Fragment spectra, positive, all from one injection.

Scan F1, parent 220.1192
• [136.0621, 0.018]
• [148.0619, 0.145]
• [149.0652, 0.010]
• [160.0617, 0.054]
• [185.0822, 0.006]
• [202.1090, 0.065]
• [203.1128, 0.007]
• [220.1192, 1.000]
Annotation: Likely Zeatin, CC(=CCNc1nc[nH]c2ncnc1-2)CO (C10H13N5O, [M+H]+). Likely class: Imidazopyrimidines. (p = 0.90). It comes off at 0.3 min.
Possible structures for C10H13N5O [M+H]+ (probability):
  Zeatin, CC(=CCNc1nc[nH]c2ncnc1-2)CO 90%
  other 10%
Fragment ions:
  m/z 220.1192 precursor
  m/z 202.1090 C10H12N5+ loss of H2O
  m/z 185.0822 C10H9N4+ loss of H2O + NH3
  m/z 160.0617 C7H6N5+ loss of C3H8O
  m/z 148.0619 C6H6N5+ (*CNc1nc[nH]c2ncnc1-2)
  m/z 136.0621 C5H6N5+ protonated adenine

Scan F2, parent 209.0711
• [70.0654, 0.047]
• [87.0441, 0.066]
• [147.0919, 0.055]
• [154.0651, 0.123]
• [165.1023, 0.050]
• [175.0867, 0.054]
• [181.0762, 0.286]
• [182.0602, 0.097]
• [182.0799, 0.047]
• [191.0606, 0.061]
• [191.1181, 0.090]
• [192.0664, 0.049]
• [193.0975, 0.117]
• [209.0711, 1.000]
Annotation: C13H9N2O+; most likely C13H8N2O as [M+H]+. No structure assigned. It comes off at 0.6 min.

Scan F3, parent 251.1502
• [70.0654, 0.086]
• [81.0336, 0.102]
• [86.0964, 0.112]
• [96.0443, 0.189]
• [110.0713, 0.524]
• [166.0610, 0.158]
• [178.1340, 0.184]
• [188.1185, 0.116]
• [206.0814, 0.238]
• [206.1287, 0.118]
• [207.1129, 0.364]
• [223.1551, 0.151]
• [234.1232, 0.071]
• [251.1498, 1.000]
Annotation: Best ion formula, uncertain: C12H19N4O2+. Likely class: Carboxylic acids and derivatives. (p = 0.83). It comes off at 0.6 min.
Fragment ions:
  m/z 251.1498 precursor
  m/z 234.1232 C12H16N3O2+ loss of NH3
  m/z 223.1551 C11H19N4O+ loss of CO
  m/z 207.1129 C11H15N2O2+ loss of CH4N2
  m/z 206.1287 C11H16N3O+ loss of CH3NO
  m/z 188.1185 C11H14N3+ loss of CH5NO2
  m/z 178.1340 C10H16N3+ loss of C2H3NO2
  m/z 166.0610 C7H8N3O2+ loss of C5H11N
  m/z 110.0713 C5H8N3+
  m/z 96.0443 C5H6NO+
  m/z 86.0964 C5H12N+
  m/z 81.0336 C5H5O+
  m/z 70.0654 C4H8N+

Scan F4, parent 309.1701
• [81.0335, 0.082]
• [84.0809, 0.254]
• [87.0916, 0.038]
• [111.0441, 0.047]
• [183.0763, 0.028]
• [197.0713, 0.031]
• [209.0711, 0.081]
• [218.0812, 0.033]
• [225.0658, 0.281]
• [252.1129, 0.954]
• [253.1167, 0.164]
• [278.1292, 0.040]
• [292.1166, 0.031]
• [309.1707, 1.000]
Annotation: Best ion formula, uncertain: C18H21N4O+. (p = 0.68). It comes off at 0.6 min.
Possible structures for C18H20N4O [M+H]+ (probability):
  CN1CCN(C2=Nc3cc(O)ccc3Nc3ccccc32)CC1 11%
  6-(4-methylpiperazin-1-yl)benzo[b][1,4]benzoxazepin-8-amine, CN1CCN(C2=Nc3ccccc3Oc3ccc(N)cc32)CC1 6%
  CN1CCN(C2=Nc3ccc(O)cc3Nc3ccccc32)CC1 (in silico) 3%
  other 80%
Fragment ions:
  m/z 309.1707 precursor
  m/z 278.1292 C17H16N3O+ loss of CH5N
  m/z 252.1129 C15H14N3O+ loss of C3H7N
  m/z 209.0711 C13H9N2O+
  m/z 84.0809 C5H10N+
  m/z 81.0335 C5H5O+

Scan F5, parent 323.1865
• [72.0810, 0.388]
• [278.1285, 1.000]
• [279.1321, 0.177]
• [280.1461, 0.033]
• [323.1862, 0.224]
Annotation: C19H23N4O+; most likely C19H22N4O as [M+H]+. No structure assigned. (p = 0.81). It comes off at 0.7 min.
Fragment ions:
  m/z 323.1862 precursor
  m/z 278.1285 C17H16N3O+ loss of C2H7N
  m/z 72.0810 C4H10N+

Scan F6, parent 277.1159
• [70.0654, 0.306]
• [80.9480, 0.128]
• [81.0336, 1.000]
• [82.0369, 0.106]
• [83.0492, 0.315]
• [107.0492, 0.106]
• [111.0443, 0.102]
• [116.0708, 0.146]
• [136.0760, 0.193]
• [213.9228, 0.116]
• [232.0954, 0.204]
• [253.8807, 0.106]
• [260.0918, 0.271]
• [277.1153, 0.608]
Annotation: Best ion formula, uncertain: C12H18N2NaO4+. Another ion of the same compound would help confirm this. (p = 0.75). It comes off at 0.7 min.
Fragment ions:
  m/z 277.1153 precursor
  m/z 232.0954 C11H15NNaO3+ loss of CH3NO
  m/z 136.0760 C8H10NO+
  m/z 116.0708 C5H10NO2+
  m/z 111.0443 C6H7O2+
  m/z 107.0492 C7H7O+
  m/z 83.0492 C5H7O+
  m/z 81.0336 C5H5O+
  m/z 70.0654 C4H8N+

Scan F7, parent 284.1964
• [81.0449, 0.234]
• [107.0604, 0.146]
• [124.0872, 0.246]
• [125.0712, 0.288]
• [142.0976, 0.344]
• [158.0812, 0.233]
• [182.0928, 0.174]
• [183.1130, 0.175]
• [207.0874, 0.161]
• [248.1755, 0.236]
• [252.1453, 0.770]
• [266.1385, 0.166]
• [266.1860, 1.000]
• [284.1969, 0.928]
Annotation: C14H26N3O3+; most likely C14H25N3O3 as [M+H]+. No structure assigned. (p = 0.72). It comes off at 0.8 min.
Possible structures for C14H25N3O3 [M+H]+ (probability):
  CCC(O)CCCCC(=O)NC(CO)Cc1cnc[nH]1 (in silico) 11%
  O=C(CCCCCCCO)NC(CO)Cc1cnc[nH]1 (in silico) 3%
  other 86%
Fragment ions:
  m/z 284.1969 precursor
  m/z 266.1860 C14H24N3O2+ loss of H2O
  m/z 248.1755 C14H22N3O+ loss of 2 H2O
  m/z 183.1130 C9H15N2O2+
  m/z 182.0928 C8H12N3O2+
  m/z 158.0812 C7H12NO3+
  m/z 142.0976 C6H12N3O+
  m/z 125.0712 C6H9N2O+
  m/z 124.0872 C6H10N3+
  m/z 107.0604 C6H7N2+
  m/z 81.0449 C4H5N2+

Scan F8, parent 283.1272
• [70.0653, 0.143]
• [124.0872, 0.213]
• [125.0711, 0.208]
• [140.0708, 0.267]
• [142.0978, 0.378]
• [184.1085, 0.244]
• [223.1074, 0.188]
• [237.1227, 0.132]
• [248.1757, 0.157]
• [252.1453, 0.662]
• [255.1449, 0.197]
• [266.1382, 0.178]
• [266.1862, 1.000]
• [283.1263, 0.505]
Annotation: Losses from the precursor: CH2O2 to 237.1227, C2H4O2 to 223.1074. Fragments with one fitting formula: 142.0978 C6H12N3O+, 140.0708 C7H10NO2+, 125.0711 C6H9N2O+, 124.0872 C6H10N3+, 70.0653 C4H8N+. It comes off at 0.8 min.

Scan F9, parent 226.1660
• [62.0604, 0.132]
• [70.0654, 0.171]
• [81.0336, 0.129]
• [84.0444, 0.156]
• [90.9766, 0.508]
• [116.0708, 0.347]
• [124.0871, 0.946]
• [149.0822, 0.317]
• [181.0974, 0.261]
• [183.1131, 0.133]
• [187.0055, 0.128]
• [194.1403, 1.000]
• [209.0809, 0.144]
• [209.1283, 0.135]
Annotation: C10H20N5O+; most likely C10H19N5O as [M+H]+. No structure assigned. A better scan would help confirm this. (p = 0.80). It comes off at 0.8 min.
Fragment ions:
  m/z 194.1403 C9H16N5+ loss of CH4O
  m/z 149.0822 C7H9N4+ loss of C3H11NO
  m/z 124.0871 C6H10N3+
  m/z 84.0444 C4H6NO+
  m/z 81.0336 C5H5O+
  m/z 70.0654 C4H8N+
  m/z 62.0604 C2H8NO+

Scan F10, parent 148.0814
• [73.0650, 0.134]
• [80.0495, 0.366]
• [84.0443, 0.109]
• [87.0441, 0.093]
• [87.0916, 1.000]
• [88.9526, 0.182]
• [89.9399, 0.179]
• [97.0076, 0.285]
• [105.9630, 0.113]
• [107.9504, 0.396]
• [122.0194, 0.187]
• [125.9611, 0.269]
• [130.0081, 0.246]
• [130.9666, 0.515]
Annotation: No confident match or formula. It comes off at 0.8 min.

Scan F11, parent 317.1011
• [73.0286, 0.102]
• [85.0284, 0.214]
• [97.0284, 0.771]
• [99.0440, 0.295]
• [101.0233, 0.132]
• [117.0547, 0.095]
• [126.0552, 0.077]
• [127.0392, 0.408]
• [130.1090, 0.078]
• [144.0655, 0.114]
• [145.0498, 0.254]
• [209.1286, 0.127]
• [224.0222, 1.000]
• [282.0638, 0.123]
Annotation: Candidate ion formulas, none certain: C12H18ClN4O4+ 0.10. Losses from the precursor: H2O + NH3 to 282.0638. Fragments with one fitting formula: 145.0498 C6H9O4+, 144.0655 C6H10NO3+, 127.0392 C6H7O3+, 126.0552 C6H8NO2+, 117.0547 C5H9O3+, 101.0233 C4H5O3+, 99.0440 C5H7O2+, 97.0284 C5H5O2+, 85.0284 C4H5O2+, 73.0286 C3H5O2+. It comes off at 0.9 min.

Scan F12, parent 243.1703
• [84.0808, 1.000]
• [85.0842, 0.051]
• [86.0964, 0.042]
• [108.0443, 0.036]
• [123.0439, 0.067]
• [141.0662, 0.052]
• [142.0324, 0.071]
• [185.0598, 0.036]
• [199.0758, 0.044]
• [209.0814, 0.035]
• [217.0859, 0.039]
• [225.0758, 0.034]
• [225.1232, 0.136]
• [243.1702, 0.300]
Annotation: C12H23N2O3+; most likely C12H22N2O3 as [M+H]+. No structure assigned. Likely class: Carboxylic acids and derivatives. (p = 0.83). It comes off at 1.0 min.
Fragment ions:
  m/z 243.1702 precursor
  m/z 141.0662 C6H9N2O2+
  m/z 123.0439 C7H7O2+
  m/z 86.0964 C5H12N+
  m/z 84.0808 C5H10N+

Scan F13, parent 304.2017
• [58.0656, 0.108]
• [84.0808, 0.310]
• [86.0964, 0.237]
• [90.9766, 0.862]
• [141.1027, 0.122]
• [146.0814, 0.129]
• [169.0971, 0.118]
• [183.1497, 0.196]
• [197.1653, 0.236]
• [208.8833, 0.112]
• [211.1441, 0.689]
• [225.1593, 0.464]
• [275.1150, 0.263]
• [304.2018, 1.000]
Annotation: Fragments with one fitting formula: 169.0971 C8H13N2O2+, 141.1027 C7H13N2O+, 86.0964 C5H12N+, 84.0808 C5H10N+, 58.0656 C3H8N+. It comes off at 1.1 min.

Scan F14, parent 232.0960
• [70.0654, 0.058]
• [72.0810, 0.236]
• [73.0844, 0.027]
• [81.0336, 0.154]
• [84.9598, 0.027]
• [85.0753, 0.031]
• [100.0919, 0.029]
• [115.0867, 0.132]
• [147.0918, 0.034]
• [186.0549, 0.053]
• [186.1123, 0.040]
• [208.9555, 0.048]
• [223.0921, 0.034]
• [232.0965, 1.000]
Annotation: Losses from the precursor: C2H6O to 186.0549. Fragments with one fitting formula: 115.0867 C5H11N2O+, 81.0336 C5H5O+, 72.0810 C4H10N+, 70.0654 C4H8N+. It comes off at 1.2 min.

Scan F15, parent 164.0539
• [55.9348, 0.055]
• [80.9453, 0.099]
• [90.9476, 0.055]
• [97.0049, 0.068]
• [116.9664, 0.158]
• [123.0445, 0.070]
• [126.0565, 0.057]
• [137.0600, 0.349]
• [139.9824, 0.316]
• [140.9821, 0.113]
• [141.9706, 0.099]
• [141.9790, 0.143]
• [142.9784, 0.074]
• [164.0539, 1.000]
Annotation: No annotation. It comes off at 1.5 min.

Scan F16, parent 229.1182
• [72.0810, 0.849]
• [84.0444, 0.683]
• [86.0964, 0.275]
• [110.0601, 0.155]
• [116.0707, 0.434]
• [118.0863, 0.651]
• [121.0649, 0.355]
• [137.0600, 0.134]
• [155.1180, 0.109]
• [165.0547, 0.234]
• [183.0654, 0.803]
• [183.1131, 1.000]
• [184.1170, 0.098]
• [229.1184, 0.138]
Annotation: C10H17N2O4+; most likely C10H16N2O4 as [M+H]+. No structure assigned. Likely class: Carboxylic acids and derivatives. A better scan would help confirm this. (p = 0.90). It comes off at 1.5 min.
Possible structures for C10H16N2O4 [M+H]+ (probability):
  CC(C)CC1NC(=O)C(CC(=O)O)NC1=O 15%
  2-(5-butan-2-yl-3,6-dioxopiperazin-2-yl)acetic acid, CCC(C)C1NC(=O)C(CC(=O)O)NC1=O (in silico) 4%
  other 81%
Fragment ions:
  m/z 229.1184 precursor
  m/z 183.1131 C9H15N2O2+ loss of CH2O2
  m/z 183.0654 C9H11O4+ loss of CH6N2
  m/z 165.0547 C9H9O3+ loss of CH8N2O
  m/z 155.1180 C8H15N2O+ loss of C2H2O3
  m/z 137.0600 C8H9O2+ loss of C2H8N2O2
  m/z 121.0649 C8H9O+
  m/z 118.0863 C5H12NO2+
  m/z 116.0707 C5H10NO2+
  m/z 110.0601 C6H8NO+
  m/z 86.0964 C5H12N+
  m/z 84.0444 C4H6NO+
  m/z 72.0810 C4H10N+

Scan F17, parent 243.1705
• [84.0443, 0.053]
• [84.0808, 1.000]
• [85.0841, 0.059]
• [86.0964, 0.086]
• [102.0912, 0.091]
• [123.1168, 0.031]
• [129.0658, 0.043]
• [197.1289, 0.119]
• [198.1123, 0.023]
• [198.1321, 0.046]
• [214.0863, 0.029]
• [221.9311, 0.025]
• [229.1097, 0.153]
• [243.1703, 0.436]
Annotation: C12H23N2O3+; most likely C12H22N2O3 as [M+H]+. No structure assigned. Likely class: Carboxylic acids and derivatives. (p = 0.82). It comes off at 1.9 min.
Fragment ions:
  m/z 243.1703 precursor
  m/z 197.1289 C10H17N2O2+ loss of C2H6O
  m/z 129.0658 C5H9N2O2+
  m/z 102.0912 C5H12NO+
  m/z 86.0964 C5H12N+
  m/z 84.0808 C5H10N+
  m/z 84.0443 C4H6NO+

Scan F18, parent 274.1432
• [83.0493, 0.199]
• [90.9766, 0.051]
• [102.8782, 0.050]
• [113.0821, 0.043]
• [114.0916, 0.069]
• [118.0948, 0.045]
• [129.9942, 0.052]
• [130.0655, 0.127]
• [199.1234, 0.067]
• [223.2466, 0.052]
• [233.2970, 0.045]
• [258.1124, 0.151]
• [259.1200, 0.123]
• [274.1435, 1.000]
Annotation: Best ion formula, uncertain: C16H20NO3+. (p = 0.61). It comes off at 1.9 min.
Fragment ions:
  m/z 274.1435 precursor
  m/z 259.1200 C15H17NO3+•
  m/z 258.1124 C15H16NO3+ loss of CH4
  m/z 130.0655 C9H8N+
  m/z 114.0916 C6H12NO+
  m/z 83.0493 C5H7O+

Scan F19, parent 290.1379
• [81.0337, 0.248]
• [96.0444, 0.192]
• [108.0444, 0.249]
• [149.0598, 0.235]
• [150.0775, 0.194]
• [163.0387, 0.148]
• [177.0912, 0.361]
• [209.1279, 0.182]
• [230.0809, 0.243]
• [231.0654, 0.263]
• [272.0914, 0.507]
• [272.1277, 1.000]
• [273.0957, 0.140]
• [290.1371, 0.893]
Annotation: Best ion formula, uncertain: C16H20NO4+. A better scan would help confirm this. (p = 0.77). It comes off at 2.0 min.
Fragment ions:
  m/z 290.1371 precursor
  m/z 272.1277 C16H18NO3+ loss of H2O
  m/z 231.0654 C13H11O4+ loss of C3H9N
  m/z 230.0809 C13H12NO3+ loss of C3H8O
  m/z 177.0912 C11H13O2+
  m/z 163.0387 C9H7O3+
  m/z 149.0598 C9H9O2+
  m/z 108.0444 C6H6NO+
  m/z 96.0444 C5H6NO+
  m/z 81.0337 C5H5O+

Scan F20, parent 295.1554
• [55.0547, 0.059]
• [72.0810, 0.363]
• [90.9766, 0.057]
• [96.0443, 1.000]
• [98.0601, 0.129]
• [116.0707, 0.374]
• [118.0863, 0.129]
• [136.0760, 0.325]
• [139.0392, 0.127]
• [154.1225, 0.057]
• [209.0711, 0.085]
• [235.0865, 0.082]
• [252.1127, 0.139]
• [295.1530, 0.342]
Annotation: Fragments with one fitting formula: 154.1225 C9H16NO+, 139.0392 C7H7O3+, 136.0760 C8H10NO+, 98.0601 C5H8NO+, 96.0443 C5H6NO+, 72.0810 C4H10N+, 55.0547 C4H7+. It comes off at 2.0 min.

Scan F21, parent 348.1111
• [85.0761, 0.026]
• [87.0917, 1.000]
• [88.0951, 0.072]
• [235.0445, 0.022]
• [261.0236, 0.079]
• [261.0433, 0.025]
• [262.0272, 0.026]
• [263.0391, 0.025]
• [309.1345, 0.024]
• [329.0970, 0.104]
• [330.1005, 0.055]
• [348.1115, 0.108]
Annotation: Candidate ion formulas, none certain: C17H19ClN3O3+ 0.23. Fragments with one fitting formula: 87.0917 C4H11N2+. It comes off at 2.1 min.

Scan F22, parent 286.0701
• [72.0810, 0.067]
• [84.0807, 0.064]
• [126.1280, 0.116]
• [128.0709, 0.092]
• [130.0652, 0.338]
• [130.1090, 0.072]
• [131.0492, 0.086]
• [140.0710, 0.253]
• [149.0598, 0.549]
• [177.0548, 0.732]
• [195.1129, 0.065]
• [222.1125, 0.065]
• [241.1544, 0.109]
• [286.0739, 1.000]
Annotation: Candidate ion formulas, none certain: C15H12NO5+ 0.18. Fragments with one fitting formula: 140.0710 C7H10NO2+, 130.0652 C9H8N+, 128.0709 C6H10NO2+, 84.0807 C5H10N+, 72.0810 C4H10N+. It comes off at 2.2 min.

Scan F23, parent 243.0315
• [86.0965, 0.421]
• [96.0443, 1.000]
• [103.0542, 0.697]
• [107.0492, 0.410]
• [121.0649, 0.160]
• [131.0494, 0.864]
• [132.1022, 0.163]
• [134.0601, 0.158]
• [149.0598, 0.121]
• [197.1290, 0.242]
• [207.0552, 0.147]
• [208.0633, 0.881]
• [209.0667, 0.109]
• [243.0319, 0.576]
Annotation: Best ion formula, uncertain: C13H8ClN2O+. A better scan would help confirm this. It comes off at 2.2 min.

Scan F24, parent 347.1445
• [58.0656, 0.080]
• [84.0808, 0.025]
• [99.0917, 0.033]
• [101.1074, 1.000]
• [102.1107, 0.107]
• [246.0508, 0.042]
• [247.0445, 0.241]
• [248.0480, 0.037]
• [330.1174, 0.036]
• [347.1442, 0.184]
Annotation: Best ion formula, uncertain: C18H22ClN4O+. What was isolated is the M+2 isotope of that ion. (p = 0.69). It comes off at 2.3 min.

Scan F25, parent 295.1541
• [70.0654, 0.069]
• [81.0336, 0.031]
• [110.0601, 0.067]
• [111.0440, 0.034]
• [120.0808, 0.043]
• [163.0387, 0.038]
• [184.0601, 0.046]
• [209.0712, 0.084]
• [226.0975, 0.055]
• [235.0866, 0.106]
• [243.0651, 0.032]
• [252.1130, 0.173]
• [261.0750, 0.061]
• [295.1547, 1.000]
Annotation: Fragments with one fitting formula: 120.0808 C8H10N+, 111.0440 C6H7O2+, 110.0601 C6H8NO+, 81.0336 C5H5O+, 70.0654 C4H8N+. It comes off at 2.4 min.

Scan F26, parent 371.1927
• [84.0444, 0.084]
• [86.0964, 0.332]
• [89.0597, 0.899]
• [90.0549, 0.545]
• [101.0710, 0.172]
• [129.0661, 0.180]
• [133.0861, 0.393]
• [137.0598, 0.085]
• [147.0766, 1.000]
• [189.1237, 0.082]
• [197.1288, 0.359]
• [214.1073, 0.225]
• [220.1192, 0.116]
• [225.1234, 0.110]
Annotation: Candidate ion formulas, none certain: C16H27N4O6+ 0.38. Fragments with one fitting formula: 147.0766 C5H11N2O3+, 137.0598 C8H9O2+, 133.0861 C6H13O3+, 129.0661 C5H9N2O2+, 101.0710 C4H9N2O+, 90.0549 C3H8NO2+, 89.0597 C4H9O2+, 86.0964 C5H12N+, 84.0444 C4H6NO+. It comes off at 2.4 min.

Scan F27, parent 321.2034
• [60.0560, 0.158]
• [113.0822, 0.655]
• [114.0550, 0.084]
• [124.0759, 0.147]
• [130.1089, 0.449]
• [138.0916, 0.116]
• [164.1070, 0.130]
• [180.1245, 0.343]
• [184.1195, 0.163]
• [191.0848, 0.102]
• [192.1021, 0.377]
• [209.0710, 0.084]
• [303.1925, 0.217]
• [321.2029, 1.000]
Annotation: Best ion formula, uncertain: C15H25N6O2+. (p = 0.54). It comes off at 2.4 min.
Fragment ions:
  m/z 321.2029 precursor
  m/z 303.1925 C15H23N6O+ loss of H2O
  m/z 192.1021 C11H14NO2+
  m/z 184.1195 C7H14N5O+
  m/z 180.1245 C8H14N5+
  m/z 164.1070 C10H14NO+
  m/z 138.0916 C8H12NO+
  m/z 124.0759 C7H10NO+
  m/z 114.0550 C5H8NO2+
  m/z 113.0822 C4H9N4+

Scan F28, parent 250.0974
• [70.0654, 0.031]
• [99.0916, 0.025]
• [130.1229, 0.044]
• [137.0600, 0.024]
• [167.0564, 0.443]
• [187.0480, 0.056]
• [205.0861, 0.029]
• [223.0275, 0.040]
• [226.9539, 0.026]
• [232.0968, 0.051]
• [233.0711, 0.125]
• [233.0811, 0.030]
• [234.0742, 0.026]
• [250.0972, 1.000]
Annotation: Losses from the precursor: NH3 to 233.0711. Fragments with one fitting formula: 130.1229 C7H16NO+, 99.0916 C5H11N2+, 70.0654 C4H8N+. It comes off at 2.4 min.

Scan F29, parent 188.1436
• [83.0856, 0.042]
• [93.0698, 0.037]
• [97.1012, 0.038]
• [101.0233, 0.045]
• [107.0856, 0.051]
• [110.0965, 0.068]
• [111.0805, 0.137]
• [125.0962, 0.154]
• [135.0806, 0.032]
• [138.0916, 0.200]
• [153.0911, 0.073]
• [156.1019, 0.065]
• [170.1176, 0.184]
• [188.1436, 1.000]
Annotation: Losses from the precursor: C6H6 to 110.0965. Fragments with one fitting formula: 110.0965 C7H12N+, 107.0856 C8H11+, 93.0698 C7H9+, 83.0856 C6H11+. It comes off at 2.6 min.

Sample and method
Organism: Homo sapiens
Instrument: Q Exactive
Study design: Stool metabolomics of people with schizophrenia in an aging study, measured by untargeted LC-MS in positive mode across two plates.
Material: stool
Method: positive mode, Q Exactive
Clinical group: schizophrenia
Dataset: Schizophrenia and aging study
Repository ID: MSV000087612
